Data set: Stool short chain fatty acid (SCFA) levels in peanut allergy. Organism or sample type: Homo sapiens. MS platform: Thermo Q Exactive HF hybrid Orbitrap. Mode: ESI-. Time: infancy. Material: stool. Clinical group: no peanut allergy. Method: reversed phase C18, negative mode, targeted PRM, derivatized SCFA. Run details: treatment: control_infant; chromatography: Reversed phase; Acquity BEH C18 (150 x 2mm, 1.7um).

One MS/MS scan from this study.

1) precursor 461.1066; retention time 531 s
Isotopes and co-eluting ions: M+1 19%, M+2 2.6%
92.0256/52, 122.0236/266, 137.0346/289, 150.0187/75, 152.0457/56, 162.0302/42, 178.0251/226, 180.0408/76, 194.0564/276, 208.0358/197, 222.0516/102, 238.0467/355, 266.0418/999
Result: No confident match or formula.
